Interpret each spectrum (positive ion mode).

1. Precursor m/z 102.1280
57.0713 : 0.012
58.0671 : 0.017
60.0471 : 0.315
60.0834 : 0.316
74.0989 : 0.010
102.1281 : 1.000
Ion formula probably C6H16N+. Retention time: 4.9 min.

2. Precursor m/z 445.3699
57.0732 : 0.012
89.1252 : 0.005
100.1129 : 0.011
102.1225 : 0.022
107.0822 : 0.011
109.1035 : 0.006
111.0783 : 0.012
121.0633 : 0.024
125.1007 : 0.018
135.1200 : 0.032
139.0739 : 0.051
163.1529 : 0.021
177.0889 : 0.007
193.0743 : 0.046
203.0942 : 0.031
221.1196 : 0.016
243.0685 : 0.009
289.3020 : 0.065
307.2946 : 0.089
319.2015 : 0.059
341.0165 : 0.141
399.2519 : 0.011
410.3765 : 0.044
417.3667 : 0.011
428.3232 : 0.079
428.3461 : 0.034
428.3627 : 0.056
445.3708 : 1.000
Ion formula probably C29H49O3+. A better scan would help confirm this. Retention time: 5.0 min.

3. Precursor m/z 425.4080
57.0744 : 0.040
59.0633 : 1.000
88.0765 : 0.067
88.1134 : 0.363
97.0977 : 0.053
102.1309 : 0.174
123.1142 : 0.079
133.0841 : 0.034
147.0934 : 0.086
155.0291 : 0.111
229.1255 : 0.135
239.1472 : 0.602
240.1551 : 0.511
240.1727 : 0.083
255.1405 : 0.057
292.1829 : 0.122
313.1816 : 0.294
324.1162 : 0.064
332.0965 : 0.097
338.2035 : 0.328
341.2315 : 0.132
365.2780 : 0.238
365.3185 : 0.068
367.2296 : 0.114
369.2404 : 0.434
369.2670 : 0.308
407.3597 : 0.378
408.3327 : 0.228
Fragments with one fitting formula: 88.1134 C5H14N+, 88.0765 C4H10NO+. Retention time: 4.9 min.

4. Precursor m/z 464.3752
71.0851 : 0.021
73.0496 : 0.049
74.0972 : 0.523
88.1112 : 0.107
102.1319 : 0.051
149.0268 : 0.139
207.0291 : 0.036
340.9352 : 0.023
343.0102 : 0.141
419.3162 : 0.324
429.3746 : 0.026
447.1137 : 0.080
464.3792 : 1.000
Ion formula probably C28H50NO4+. Confidence 0.89. Retention time: 4.8 min.
Peaks: 71.0851 = C5H11+; 74.0972 = C4H12N+; 88.1112 = C5H14N+; 419.3162 = C26H43O4+ (loss of C2H7N); 464.3792 = precursor

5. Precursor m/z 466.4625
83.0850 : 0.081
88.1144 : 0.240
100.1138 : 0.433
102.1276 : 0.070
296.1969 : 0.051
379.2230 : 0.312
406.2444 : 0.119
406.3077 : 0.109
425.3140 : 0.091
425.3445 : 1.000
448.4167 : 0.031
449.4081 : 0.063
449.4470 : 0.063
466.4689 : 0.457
Fragments with one fitting formula: 102.1276 C6H16N+, 83.0850 C6H11+. Retention time: 4.9 min.

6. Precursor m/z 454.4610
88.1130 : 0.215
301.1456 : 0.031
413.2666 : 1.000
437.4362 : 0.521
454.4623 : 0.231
Ion formula probably C29H60NO2+. Much of the strong signal is not assigned to this ion. Retention time: 4.8 min.

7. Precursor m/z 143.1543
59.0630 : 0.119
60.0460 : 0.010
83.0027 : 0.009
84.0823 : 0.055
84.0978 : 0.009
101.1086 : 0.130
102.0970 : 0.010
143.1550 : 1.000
C8H19N2+; most likely C8H18N2 as [M+H]+. No structure assigned. Confidence 0.87. Retention time: 4.8 min.
Chance of each structure for C8H18N2 [M+H]+: N,N'-di(propan-2-yl)ethene-1,2-diamine, CC(C)NC=CNC(C)C: 6%; N,N'-di(propan-2-yl)ethanimidamide, CC(=NC(C)C)NC(C)C: 6%; none of these: 88%
Peaks: 84.0823 = C5H10N+ (loss of C3H9N); 101.1086 = C5H13N2+ (loss of C3H6); 143.1550 = precursor

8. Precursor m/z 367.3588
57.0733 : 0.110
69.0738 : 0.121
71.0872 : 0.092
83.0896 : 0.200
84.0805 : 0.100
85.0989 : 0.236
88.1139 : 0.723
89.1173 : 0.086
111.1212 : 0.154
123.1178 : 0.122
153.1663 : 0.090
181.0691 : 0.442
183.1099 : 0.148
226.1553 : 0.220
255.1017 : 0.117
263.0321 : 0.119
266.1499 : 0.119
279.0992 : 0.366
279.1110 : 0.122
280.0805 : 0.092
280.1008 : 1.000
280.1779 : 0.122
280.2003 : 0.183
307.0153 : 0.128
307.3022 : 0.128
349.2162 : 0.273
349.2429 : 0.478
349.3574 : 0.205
Fragments with one fitting formula: 123.1178 C9H15+, 84.0805 C5H10N+. Retention time: 4.8 min.

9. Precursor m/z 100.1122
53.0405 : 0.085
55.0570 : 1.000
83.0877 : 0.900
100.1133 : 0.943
Composition C6H14N+; not identified further. Retention time: 4.9 min.

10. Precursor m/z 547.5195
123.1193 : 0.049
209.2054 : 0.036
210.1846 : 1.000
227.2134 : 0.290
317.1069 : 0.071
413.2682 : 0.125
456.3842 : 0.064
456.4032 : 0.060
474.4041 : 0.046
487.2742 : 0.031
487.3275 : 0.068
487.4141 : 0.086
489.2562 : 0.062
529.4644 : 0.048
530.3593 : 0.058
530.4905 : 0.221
Candidate ion formulas, none certain: C35H67N2O2+, score 0.59. If C35H67N2O2+: assigned ions: 227.2134 C13H27N2O+, 210.1846 C13H24NO+. Retention time: 4.9 min.

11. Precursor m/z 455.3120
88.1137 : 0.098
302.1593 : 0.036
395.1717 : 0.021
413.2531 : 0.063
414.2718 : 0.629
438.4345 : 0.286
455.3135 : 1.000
Ion formula probably C27H44NaO4+. Another ion of the same compound would help confirm this. Retention time: 5.0 min.

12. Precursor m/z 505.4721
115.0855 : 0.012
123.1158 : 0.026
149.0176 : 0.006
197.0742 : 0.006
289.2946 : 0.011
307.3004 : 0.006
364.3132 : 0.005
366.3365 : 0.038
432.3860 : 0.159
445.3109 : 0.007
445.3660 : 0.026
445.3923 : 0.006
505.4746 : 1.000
Candidate ion formulas, none certain: C32H61N2O2+, score 0.26. Retention time: 4.8 min.

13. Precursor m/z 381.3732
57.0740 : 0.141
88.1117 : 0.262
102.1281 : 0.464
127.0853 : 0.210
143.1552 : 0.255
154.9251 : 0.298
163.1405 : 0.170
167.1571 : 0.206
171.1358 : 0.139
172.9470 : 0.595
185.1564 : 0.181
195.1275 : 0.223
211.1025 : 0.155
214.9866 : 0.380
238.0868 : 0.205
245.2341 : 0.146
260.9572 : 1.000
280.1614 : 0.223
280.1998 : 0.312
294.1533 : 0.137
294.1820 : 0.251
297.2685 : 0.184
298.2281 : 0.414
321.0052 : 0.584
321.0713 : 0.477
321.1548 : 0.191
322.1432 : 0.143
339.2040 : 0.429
Fragments with one fitting formula: 143.1552 C8H19N2+, 102.1281 C6H16N+, 88.1117 C5H14N+. Retention time: 5.0 min.

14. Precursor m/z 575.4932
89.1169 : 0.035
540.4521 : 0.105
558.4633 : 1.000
Ion formula probably C34H63N4O3+. Confidence 0.51. Retention time: 5.0 min.
Peaks: 540.4521 = C34H58N3O2+ (loss of H2O + NH3); 558.4633 = C34H60N3O3+ (loss of NH3)

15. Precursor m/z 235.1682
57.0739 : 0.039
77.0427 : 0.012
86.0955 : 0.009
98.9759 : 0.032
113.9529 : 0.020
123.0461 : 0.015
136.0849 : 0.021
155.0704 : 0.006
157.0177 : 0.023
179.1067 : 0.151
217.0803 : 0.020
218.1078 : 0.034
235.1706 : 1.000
Tentatively 3,5-Ditert-butyl-4-hydroxybenzaldehyde, CC(C)(C)c1cc(C=O)cc(C(C)(C)C)c1O or a related isomer (C15H22O2, [M+H]+). Retention time: 4.9 min.

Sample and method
Organism or sample type: Mus musculus
Study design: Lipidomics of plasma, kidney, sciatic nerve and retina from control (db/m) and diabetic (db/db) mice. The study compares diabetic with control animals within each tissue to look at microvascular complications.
Genotype: db/m
Health: control
Enos background: +/+
Material: plasma
Dataset: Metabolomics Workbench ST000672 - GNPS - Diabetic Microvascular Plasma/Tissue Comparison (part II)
